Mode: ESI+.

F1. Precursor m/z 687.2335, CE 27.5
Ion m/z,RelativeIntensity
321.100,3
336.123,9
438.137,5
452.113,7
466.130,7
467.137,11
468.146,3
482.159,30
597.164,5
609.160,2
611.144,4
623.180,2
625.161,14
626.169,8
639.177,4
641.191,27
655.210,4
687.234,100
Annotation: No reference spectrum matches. No confident formula. Losses from the precursor: CH4O to 655.210, C2H6O to 641.191.

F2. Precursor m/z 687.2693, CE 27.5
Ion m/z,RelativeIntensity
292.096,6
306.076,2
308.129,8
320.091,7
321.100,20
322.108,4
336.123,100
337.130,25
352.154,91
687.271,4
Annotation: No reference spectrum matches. Candidate ion formulas, none certain: C41H39N2O8+, score 0.14.

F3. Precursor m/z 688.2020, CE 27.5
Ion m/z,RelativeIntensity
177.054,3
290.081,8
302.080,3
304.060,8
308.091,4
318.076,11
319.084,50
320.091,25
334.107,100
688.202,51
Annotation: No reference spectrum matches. Candidate ion formulas, none certain: C36H34NO13+, score 0.56. Assuming C36H34NO13+: main product ions: 334.107 C20H16NO4+, 320.091 C19H14NO4+, 318.076 C19H12NO4+, 304.060 C18H10NO4+, 290.081 C18H12NO3+.

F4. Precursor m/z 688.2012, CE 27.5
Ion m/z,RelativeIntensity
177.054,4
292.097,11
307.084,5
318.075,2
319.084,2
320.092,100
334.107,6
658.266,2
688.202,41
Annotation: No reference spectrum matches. Candidate ion formulas, none certain: C34H35NNaO13+, score 0.16.

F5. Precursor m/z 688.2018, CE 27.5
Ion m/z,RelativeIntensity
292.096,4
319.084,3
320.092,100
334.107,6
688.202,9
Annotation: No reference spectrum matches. Candidate ion formulas, none certain: C36H34NO13+, score 0.53. Assuming C36H34NO13+: assigned ions: 334.107 C20H16NO4+, 320.092 C19H14NO4+, 292.096 C18H14NO3+.

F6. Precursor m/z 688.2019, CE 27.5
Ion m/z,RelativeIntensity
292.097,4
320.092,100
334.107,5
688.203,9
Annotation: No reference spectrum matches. Candidate ion formulas, none certain: C36H34NO13+, score 0.55. Assuming C36H34NO13+: peaks explained: 334.107 C20H16NO4+, 320.092 C19H14NO4+.

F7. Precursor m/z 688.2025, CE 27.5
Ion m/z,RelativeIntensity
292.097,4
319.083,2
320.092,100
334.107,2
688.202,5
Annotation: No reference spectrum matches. Candidate ion formulas, none certain: C36H34NO13+, score 0.55. Assuming C36H34NO13+: peaks explained: 320.092 C19H14NO4+, 292.097 C18H14NO3+.

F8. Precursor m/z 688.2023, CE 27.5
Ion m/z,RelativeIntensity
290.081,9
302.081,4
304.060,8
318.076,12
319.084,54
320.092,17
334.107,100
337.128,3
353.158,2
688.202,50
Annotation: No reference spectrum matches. Candidate ion formulas, none certain: C36H34NO13+, score 0.55. Assuming C36H34NO13+: main product ions: 334.107 C20H16NO4+, 320.092 C19H14NO4+, 318.076 C19H12NO4+, 304.060 C18H10NO4+, 290.081 C18H12NO3+.

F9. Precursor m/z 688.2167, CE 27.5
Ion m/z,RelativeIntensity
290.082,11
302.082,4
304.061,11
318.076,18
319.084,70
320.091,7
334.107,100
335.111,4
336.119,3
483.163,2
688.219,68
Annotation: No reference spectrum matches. Candidate ion formulas, none certain: C32H38N3O12S+, score 0.15.

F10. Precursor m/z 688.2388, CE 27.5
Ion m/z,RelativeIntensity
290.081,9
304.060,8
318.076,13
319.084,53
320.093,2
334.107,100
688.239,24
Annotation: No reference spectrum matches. Candidate ion formulas, none certain: C37H38NO12+, score 0.54. Assuming C37H38NO12+: peaks explained: 334.107 C20H16NO4+, 318.076 C19H12NO4+, 304.060 C18H10NO4+, 290.081 C18H12NO3+.

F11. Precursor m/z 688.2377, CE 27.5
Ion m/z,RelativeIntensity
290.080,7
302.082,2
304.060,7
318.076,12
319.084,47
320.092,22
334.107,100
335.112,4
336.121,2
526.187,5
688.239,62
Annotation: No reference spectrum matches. Candidate ion formulas, none certain: C37H38NO12+, score 0.32.

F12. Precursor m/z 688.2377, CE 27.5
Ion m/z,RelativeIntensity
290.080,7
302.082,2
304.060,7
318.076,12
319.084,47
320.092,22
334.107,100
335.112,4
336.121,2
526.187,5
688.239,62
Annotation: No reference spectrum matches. Candidate ion formulas, none certain: C37H38NO12+, score 0.32.

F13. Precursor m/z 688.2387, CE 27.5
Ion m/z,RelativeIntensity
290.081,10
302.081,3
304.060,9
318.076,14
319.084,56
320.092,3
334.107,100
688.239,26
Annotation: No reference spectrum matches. Candidate ion formulas, none certain: C37H38NO12+, score 0.55. Assuming C37H38NO12+: main product ions: 334.107 C20H16NO4+, 318.076 C19H12NO4+, 304.060 C18H10NO4+, 290.081 C18H12NO3+.

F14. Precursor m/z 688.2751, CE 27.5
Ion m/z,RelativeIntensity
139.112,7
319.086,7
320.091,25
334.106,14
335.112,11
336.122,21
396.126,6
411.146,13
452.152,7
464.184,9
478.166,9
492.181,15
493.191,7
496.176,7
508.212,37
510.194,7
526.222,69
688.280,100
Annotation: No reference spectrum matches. No confident formula. Losses from the precursor: C6H10O5 to 526.222, C6H12O6 to 508.212. Small ions: 139.112 C9H15O+.

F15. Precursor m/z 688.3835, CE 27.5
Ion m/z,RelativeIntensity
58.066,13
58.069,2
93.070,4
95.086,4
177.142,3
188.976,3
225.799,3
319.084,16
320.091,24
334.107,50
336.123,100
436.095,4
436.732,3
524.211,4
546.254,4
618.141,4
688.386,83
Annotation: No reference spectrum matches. Candidate ion formulas, none certain: C41H54NO8+, score 0.21.

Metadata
Species named by the depositors: Coptis chinensis
MS platform: Q Exactive
Data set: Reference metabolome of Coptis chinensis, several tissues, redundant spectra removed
